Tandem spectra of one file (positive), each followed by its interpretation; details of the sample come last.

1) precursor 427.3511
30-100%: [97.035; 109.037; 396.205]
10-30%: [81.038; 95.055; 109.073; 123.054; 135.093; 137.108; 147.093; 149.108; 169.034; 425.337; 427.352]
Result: Not annotated. Retention 320 s.

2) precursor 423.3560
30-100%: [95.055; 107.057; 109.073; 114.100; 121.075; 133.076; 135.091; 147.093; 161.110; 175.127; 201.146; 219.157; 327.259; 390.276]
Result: Fragments with one fitting formula: 135.091 C8H11N2+, 133.076 C8H9N2+. Retention 349 s.

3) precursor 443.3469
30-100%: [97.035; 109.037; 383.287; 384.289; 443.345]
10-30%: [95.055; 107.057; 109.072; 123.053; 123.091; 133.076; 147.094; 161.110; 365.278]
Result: Fragments with one fitting formula: 133.076 C8H9N2+. Retention 310 s.

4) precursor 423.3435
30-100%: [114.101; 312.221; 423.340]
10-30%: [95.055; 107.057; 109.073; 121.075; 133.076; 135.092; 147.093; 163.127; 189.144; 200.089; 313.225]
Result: Fragments with one fitting formula: 135.092 C8H11N2+, 133.076 C8H9N2+. Retention 411 s.

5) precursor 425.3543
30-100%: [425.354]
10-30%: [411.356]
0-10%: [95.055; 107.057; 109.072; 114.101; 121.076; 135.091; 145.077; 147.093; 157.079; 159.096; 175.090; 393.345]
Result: Fragments with one fitting formula: 121.076 C7H9N2+. Retention 366 s.

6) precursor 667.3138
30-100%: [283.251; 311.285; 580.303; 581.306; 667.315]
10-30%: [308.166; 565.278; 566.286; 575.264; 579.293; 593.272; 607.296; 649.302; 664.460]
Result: Best ion formula, uncertain: C38H43N4O7+. Retention 346 s.

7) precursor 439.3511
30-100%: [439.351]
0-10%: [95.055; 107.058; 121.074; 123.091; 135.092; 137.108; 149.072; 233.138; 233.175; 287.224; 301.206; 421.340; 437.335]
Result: Losses from the precursor: H2O to 421.340. Fragments with one fitting formula: 137.108 C8H13N2+, 135.092 C8H11N2+. Retention 338 s.

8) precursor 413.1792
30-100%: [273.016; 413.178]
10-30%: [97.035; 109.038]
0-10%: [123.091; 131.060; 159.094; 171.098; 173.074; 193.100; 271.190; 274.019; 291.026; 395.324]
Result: Fragments with one fitting formula: 131.060 C8H7N2+, 123.091 C7H11N2+. Retention 284 s.

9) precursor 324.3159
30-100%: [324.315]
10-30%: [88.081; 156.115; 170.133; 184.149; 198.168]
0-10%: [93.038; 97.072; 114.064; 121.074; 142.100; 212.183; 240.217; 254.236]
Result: No annotation. Retention 305 s.

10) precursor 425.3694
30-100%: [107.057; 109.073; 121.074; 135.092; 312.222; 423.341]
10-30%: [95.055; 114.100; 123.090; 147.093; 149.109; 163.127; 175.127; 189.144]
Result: Fragments with one fitting formula: 135.092 C8H11N2+. Retention 412 s.

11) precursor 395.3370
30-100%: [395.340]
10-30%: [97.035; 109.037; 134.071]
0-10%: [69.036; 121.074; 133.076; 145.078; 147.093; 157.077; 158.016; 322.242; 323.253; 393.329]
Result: Fragments with one fitting formula: 134.071 C7H8N3+, 133.076 C8H9N2+. Retention 413 s.

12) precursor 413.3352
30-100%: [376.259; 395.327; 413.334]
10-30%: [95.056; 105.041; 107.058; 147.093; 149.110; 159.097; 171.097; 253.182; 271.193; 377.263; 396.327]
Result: No annotation. Retention 334 s.

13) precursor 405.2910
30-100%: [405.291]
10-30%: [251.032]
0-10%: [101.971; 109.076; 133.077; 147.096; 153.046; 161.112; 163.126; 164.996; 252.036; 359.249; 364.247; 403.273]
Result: Losses from the precursor: C2H6O to 359.249. Fragments with one fitting formula: 109.076 C6H9N2+. Retention 306 s.

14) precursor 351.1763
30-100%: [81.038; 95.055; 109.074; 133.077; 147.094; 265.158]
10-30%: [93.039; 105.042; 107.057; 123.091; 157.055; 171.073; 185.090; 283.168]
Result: Fragments with one fitting formula: 133.077 C8H9N2+. Retention 285 s.

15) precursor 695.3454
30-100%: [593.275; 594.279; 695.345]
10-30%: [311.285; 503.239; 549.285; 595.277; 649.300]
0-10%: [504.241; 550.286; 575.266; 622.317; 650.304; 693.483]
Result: C40H47N4O7+; most likely C40H46N4O7 as [M+H]+. No structure assigned. A better scan would help confirm this. Confidence 0.72. Retention 385 s.
Peak assignments: 575.266: C35H35N4O4+; 593.275: C35H37N4O5+; 622.317: C39H44NO6+ (CH3N3O lost); 649.300: C38H41N4O6+ (C2H6O lost); 695.345: C40H47N4O7+ (precursor)
Ranked candidates for C40H46N4O7 [M+H]+: C=Cc1c(C)c2cc3nc(c4c5[nH]c(cc6nc(cc1[nH]2)C(C)=C6CC)c(C)c5C(=O)OC4(OCC)C(=O)OC)C(CCC(=O)OCCC)C3C (in silico), p=0.11; other, p=0.89

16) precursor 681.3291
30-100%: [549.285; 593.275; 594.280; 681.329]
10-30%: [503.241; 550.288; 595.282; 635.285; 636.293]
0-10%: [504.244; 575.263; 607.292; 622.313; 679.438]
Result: Losses from the precursor: C2H6O to 635.285, C5H8O4 to 549.285. Retention 372 s.

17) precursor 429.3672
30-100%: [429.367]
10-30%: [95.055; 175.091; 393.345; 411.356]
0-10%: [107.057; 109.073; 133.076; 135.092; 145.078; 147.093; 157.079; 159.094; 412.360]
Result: Losses from the precursor: H2O to 411.356, 2 H2O to 393.345. Fragments with one fitting formula: 135.092 C8H11N2+, 133.076 C8H9N2+. Retention 362 s.

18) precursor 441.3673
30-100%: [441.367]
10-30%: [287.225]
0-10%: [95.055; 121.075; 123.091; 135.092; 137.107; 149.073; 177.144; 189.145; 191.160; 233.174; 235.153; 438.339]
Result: Fragments with one fitting formula: 137.107 C8H13N2+, 135.092 C8H11N2+. Retention 327 s.

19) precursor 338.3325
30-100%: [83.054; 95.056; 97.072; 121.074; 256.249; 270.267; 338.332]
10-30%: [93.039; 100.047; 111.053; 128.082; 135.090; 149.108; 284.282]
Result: Fragments with one fitting formula: 128.082 C5H10N3O+. Retention 359 s.

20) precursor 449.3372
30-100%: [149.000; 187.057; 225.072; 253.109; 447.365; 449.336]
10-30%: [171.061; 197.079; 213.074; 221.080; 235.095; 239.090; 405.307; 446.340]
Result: Unassigned. Retention 400 s.

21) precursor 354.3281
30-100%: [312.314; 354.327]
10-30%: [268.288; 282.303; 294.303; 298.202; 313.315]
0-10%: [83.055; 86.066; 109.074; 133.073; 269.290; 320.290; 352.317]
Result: No annotation. Retention 322 s.

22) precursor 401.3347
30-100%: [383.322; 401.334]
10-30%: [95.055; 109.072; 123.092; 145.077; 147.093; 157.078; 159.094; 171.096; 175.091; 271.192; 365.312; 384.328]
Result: Losses from the precursor: 2 H2O to 365.312. Fragments with one fitting formula: 123.092 C7H11N2+. Retention 333 s.

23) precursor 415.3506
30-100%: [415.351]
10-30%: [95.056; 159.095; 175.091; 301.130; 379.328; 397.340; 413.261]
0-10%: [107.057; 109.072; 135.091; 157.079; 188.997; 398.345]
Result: Losses from the precursor: H2O to 397.340, 2 H2O to 379.328. Fragments with one fitting formula: 135.091 C8H11N2+. Retention 347 s.

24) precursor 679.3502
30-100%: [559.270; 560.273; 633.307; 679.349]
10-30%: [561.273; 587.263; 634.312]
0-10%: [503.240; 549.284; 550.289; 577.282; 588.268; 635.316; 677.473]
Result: Best ion formula, uncertain: C40H47N4O6+. Confidence 0.58. Retention 384 s.
Peak assignments: 549.284: C34H37N4O3+; 559.270: C35H35N4O3+; 577.282: C35H37N4O4+; 633.307: C38H41N4O5+ (C2H6O lost); 679.349: C40H47N4O6+ (precursor)

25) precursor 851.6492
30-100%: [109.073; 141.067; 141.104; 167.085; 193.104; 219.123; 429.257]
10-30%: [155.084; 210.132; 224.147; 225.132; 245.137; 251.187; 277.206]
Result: Unassigned. Retention 266 s.

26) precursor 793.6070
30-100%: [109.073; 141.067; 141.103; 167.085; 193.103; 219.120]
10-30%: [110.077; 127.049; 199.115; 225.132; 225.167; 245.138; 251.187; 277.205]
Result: Unassigned. Retention 260 s.

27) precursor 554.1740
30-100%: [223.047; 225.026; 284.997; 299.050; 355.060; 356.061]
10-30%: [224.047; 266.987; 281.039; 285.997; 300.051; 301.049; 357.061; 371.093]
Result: Unassigned. Retention 303 s.

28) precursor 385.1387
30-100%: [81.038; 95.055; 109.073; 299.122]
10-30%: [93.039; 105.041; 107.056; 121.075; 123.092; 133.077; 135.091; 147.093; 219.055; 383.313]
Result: Fragments with one fitting formula: 133.077 C8H9N2+, 123.092 C7H11N2+. Retention 296 s.

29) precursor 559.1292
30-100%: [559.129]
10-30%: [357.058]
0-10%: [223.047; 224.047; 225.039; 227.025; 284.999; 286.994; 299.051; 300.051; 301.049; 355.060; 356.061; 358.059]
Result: Best ion formula, uncertain: C26H25ClN6NaO3S+. A better scan would help confirm this. Confidence 0.74. Retention 297 s.
Peak assignments: 225.039: C9H6N4NaO2+; 286.994: C10H5ClN4NaO3+; 559.129: C26H25ClN6NaO3S+ (precursor)
Ranked candidates for C26H25ClN6O3S [M+Na]+: N#CCCN(C1CCCC1)S(=O)(=O)c1ccc(Nc2ncc3c(n2)-c2ccc(Cl)cc2NC(=O)C3)cc1, p=0.08; [C-]#[N+]CCN(C1CCCC1)S(=O)(=O)c1ccc(Nc2ncc3c(n2)-c2ccc(Cl)cc2NC(=O)C3)cc1, p=0.03; other, p=0.89

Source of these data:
Species: Lyngbya sp.
Mass spectrometer: impact HD
Study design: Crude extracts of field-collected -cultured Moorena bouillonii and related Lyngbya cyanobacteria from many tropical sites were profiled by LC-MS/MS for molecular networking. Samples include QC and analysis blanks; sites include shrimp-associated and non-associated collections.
Extract: dichloromethane-methanol (2:1)
Setting: Papua New Guinea
Latitude and longitude as deposited: 10.26 S, 150.77 E
Shrimp association: shrimp
Material: cyanobacterial biomass
Study: Moorena bouillonii extracts
MassIVE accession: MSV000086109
